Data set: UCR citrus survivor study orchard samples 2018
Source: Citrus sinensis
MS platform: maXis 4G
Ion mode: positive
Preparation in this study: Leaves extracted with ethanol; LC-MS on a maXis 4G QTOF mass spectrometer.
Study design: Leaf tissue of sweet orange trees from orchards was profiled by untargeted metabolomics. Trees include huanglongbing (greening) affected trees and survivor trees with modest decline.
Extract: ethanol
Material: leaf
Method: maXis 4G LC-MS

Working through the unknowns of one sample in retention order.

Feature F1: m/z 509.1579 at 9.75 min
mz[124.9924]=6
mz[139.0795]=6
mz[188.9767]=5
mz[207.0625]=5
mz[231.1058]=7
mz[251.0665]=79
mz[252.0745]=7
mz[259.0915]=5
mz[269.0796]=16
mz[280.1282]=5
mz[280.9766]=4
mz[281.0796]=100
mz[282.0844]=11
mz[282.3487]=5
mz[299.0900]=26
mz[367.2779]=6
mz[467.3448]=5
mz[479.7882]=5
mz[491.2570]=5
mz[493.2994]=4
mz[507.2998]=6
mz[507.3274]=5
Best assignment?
Ion C29H26NaO7+, likely [M+Na]+ of C29H26O7; structure open. This scan alone may not settle the call. Estimated probability 0.86.

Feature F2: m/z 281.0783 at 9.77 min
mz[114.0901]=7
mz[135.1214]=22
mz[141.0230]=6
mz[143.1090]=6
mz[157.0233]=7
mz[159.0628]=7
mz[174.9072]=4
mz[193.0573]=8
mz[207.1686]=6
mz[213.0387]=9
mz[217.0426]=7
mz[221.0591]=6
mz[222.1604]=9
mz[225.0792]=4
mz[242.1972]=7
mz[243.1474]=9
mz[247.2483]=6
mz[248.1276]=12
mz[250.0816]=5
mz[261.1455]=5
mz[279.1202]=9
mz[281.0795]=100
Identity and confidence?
Tentative composition C15H14NaO4+. This scan alone may not settle the call.

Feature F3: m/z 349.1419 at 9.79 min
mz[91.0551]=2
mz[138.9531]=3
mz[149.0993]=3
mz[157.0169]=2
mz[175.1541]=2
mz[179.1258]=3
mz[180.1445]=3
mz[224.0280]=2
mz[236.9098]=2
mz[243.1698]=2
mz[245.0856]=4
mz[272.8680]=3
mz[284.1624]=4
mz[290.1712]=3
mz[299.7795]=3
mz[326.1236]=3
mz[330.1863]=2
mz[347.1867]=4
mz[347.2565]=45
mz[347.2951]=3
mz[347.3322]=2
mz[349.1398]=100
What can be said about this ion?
Tentative composition C20H22NaO4+. This scan alone may not settle the call.

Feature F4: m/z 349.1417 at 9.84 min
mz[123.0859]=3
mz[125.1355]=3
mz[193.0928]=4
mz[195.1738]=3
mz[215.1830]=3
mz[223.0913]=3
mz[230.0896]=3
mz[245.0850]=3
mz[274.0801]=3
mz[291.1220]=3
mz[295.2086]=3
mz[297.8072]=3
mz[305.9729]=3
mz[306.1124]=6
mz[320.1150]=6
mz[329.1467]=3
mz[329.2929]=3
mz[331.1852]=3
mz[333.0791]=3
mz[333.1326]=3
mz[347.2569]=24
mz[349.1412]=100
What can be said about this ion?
Tentative composition C20H22NaO4+. This scan alone may not settle the call.

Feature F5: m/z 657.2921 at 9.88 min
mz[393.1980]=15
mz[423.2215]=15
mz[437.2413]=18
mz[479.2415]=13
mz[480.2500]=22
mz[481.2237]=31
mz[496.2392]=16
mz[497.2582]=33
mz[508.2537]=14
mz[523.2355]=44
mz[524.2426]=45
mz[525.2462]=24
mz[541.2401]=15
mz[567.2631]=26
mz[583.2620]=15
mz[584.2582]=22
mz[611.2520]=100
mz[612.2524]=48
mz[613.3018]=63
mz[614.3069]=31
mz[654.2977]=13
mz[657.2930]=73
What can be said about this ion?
Losses from the precursor: CO2 to 613.3018. Peaks explained: 613.3018 C35H41N4O6+, 524.2426 C33H34NO5+, 497.2582 C35H33N2O+. Tentative composition C36H41N4O8+. Estimated probability 0.51.

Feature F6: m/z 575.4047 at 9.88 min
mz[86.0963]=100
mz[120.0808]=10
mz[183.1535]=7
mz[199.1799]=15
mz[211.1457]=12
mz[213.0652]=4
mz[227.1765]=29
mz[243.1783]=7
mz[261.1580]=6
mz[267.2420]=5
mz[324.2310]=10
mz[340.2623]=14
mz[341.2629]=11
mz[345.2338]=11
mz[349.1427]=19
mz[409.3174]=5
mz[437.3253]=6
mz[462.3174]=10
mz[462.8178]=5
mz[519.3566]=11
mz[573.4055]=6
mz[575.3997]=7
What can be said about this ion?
Low-mass fragments fit 120.0808 C8H10N+, 86.0963 C5H12N+.

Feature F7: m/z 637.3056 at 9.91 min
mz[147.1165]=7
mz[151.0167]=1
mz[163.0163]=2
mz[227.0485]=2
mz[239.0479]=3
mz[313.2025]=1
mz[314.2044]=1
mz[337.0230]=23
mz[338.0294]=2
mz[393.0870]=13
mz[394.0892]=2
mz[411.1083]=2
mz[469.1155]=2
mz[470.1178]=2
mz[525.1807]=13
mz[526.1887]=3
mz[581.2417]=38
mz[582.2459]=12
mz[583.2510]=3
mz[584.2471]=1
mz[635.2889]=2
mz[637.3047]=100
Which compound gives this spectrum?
Losses from the precursor: C4H8 to 581.2417. Tentative composition C33H51O8P2+. Estimated probability 0.58.
Structure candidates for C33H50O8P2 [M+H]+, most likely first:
  47% CC(C)(C)c1ccc(OP2(=O)OCC3(CO2)COP(=O)(Oc2ccc(C(C)(C)C)cc2C(C)(C)C)OC3)c(C(C)(C)C)c1
  53% none of these

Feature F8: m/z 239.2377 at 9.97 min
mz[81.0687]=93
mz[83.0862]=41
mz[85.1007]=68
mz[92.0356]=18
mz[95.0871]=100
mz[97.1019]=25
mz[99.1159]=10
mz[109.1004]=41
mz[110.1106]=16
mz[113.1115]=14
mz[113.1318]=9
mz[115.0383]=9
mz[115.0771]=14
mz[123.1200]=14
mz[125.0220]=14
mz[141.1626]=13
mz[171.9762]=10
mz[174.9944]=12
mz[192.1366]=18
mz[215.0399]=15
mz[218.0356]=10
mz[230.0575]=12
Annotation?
Ion formula C16H31O+; adduct and structure open. This scan alone may not settle the call.

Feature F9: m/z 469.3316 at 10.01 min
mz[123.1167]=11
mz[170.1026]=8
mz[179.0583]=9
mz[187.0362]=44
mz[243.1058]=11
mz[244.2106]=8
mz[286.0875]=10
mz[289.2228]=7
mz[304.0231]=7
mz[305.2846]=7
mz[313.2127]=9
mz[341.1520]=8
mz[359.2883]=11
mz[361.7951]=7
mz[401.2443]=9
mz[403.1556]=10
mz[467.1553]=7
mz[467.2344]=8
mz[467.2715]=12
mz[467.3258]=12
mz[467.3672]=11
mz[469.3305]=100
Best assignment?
Tentative composition C30H45O4+. This scan alone may not settle the call.

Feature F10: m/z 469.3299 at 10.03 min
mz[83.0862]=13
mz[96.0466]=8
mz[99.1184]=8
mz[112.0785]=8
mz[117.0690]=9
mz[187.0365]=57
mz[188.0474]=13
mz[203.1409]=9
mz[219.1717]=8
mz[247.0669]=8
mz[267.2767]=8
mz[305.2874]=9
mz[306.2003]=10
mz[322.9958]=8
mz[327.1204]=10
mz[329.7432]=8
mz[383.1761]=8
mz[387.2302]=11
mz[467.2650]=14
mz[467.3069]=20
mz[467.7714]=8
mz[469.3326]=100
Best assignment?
Tentative composition C30H45O4+. This scan alone may not settle the call.

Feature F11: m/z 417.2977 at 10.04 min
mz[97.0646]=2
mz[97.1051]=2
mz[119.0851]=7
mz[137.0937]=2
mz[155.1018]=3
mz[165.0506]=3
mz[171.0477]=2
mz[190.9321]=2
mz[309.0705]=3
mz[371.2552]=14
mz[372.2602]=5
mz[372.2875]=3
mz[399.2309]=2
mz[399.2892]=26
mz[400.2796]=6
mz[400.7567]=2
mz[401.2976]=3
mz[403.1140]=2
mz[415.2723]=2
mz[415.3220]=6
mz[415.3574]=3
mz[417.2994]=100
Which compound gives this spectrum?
Losses from the precursor: C2H6O to 371.2552. Assigned ions: 371.2552 C22H36NaO3+, 119.0851 C9H11+. Tentative composition C24H42NaO4+.

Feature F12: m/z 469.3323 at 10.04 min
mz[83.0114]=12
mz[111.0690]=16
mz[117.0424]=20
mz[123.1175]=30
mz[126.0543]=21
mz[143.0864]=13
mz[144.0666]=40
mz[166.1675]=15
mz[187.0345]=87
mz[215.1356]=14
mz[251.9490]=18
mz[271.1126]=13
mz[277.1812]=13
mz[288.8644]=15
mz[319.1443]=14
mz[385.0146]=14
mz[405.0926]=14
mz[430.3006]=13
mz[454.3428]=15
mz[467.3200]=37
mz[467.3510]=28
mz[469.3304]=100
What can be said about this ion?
Tentative composition C30H45O4+. This scan alone may not settle the call. Much of the strong signal is not assigned to this ion.

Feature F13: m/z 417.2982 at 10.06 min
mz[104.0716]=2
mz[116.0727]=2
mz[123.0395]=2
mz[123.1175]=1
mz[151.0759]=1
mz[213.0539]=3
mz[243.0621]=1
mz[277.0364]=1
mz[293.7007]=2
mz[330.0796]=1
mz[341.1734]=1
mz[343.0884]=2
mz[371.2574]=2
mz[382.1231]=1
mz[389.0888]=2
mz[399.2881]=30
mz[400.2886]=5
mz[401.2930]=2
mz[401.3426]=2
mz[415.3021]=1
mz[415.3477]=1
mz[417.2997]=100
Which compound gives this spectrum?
Losses from the precursor: H2O to 399.2881. Fragment formulas: 399.2881 C24H40NaO3+, 123.1175 C9H15+. Tentative composition C24H42NaO4+. Estimated probability 0.60.

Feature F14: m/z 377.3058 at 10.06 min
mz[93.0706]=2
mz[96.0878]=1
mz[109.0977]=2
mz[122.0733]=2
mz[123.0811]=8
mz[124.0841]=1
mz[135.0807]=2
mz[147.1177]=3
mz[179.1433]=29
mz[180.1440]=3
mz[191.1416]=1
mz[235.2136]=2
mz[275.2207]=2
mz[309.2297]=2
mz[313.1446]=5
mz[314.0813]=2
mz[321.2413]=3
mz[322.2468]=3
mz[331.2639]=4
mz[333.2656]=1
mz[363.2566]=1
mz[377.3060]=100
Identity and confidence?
Losses from the precursor: C2H6O to 331.2639. Tentative composition C24H41O3+. Estimated probability 0.86.

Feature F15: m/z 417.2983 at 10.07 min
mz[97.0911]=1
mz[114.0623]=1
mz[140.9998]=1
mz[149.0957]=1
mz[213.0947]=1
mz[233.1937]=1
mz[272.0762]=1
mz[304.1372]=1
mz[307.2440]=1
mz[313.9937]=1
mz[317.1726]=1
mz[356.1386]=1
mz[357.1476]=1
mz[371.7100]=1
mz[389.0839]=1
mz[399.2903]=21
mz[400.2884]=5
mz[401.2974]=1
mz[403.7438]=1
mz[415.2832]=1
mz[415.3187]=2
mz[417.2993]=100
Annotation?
Tentative composition C24H42NaO4+. This scan alone may not settle the call.

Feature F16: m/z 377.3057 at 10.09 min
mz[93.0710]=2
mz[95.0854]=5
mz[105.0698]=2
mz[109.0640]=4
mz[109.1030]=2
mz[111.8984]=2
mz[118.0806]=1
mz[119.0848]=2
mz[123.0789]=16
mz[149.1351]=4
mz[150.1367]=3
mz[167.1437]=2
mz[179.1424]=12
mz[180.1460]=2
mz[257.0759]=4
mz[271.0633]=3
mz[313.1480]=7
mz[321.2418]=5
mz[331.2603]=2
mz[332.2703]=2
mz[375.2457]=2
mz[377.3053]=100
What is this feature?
Losses from the precursor: C4H8 to 321.2418. Assigned ions: 321.2418 C20H33O3+, 179.1424 C12H19O+. Tentative composition C24H41O3+.

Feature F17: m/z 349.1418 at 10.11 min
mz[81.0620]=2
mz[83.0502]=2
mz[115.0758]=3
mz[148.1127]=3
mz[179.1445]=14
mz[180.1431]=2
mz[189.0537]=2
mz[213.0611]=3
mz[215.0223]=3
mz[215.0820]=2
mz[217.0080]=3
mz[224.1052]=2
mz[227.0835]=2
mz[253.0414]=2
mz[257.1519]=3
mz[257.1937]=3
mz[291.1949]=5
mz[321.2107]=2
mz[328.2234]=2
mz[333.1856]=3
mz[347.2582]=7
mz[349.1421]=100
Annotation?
Tentative composition C20H22NaO4+. This scan alone may not settle the call.

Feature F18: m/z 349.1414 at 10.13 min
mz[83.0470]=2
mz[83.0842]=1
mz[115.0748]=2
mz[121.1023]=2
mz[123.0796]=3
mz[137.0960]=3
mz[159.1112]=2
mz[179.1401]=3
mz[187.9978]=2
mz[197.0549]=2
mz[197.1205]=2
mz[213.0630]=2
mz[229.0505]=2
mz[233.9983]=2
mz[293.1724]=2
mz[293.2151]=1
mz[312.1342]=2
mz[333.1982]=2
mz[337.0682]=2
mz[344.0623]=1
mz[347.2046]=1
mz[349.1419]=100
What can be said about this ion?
Tentative composition C20H22NaO4+. This scan alone may not settle the call.

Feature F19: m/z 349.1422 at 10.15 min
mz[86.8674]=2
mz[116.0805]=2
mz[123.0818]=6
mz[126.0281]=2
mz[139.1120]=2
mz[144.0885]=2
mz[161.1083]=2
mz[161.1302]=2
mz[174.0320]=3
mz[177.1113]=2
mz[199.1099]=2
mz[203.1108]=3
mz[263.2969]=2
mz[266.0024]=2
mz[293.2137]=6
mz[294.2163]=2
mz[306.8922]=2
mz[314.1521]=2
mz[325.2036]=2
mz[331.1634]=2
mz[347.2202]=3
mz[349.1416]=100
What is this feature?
Tentative composition C20H22NaO4+. This scan alone may not settle the call.

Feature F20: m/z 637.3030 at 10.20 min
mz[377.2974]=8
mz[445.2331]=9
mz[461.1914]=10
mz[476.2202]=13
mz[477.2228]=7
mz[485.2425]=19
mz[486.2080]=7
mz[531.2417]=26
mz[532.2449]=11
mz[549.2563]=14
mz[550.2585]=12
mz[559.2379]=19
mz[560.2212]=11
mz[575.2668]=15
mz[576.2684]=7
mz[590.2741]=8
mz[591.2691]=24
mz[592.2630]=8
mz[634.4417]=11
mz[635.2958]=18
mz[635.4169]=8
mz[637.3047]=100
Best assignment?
Fragments: 550.2585 C35H36NO5+, 485.2425 C30H33N2O4+, 461.1914 C35H25O+. Ion C37H41N4O6+, likely [M+H]+ of C37H40N4O6; structure open. Likely class: Tetrapyrroles and derivatives. Estimated probability 0.76.
Structure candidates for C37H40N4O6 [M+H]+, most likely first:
  30% C=Cc1c2[nH]c(c1C)C=C1NC(=C3c4[nH]c(c(C)c4C(=O)C3C(=O)OC)C=c3[nH]c(c(C=O)c3CC)=C2)C(CCC(=O)OCC)C1C
  10% CCOC(=O)C=Cc1c(C)c2cc3cc(C)c(cc4nc(cc5nc(cc1[nH]2)C(C)=C5CCC(=O)OC)C(CCC(=O)OC)=C4C)[nH]3
  8% C=Cc1c2[nH]c(c1C)C=C1NC(=C3C(C(=O)OC)=C(O)c4c3[nH]c(c4C)C=c3[nH]c(c(C=O)c3CC)=C2)C(CCC(=O)OCC)C1C
  6% CCOC(=O)C=Cc1c(C)c2cc3nc(cc4nc(cc5cc(C)c(cc1[nH]2)[nH]5)C(C)=C4CCC(=O)OC)C(CCC(=O)OC)=C3C
  46% none of these

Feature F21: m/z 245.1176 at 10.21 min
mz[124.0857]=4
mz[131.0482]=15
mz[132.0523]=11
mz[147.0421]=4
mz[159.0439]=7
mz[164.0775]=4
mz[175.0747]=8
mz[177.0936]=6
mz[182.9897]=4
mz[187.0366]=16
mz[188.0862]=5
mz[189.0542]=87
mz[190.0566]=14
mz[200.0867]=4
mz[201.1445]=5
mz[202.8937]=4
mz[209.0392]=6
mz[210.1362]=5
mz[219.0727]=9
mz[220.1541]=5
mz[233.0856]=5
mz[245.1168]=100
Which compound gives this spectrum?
Losses from the precursor: C4H8 to 189.0542. [M+H]+ of C15H16O3; best candidate, uncertain: Osthole, COc1ccc2ccc(=O)oc2c1CC=C(C)C. Likely class: Coumarins and derivatives. Estimated probability 0.57.
Structure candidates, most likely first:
  57% Osthole, COc1ccc2ccc(=O)oc2c1CC=C(C)C as [M+H]+
  5% 7-methoxy-8-pent-2-enylchromen-2-one, CCC=CCc1c(OC)ccc2ccc(=O)oc12 as [M+H]+
  4% Osthol, COc1ccc2ccc(=O)oc2c1CCC(C)(C)O as [M+H-H2O]+
  3% 7-methoxy-8-(3-methylbut-3-enyl)chromen-2-one, C=C(C)CCc1c(OC)ccc2ccc(=O)oc12 as [M+H]+
  31% none of these

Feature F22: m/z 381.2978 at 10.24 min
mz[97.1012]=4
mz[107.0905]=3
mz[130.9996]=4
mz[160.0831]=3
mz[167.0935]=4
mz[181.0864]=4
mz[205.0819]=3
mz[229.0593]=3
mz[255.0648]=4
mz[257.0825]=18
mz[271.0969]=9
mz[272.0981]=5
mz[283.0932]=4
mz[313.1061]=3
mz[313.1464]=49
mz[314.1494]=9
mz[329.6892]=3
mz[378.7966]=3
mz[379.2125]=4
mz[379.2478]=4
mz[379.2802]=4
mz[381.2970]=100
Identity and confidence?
Ion formula C21H42NaO4+; adduct and structure open. This ion alone may not settle the call.
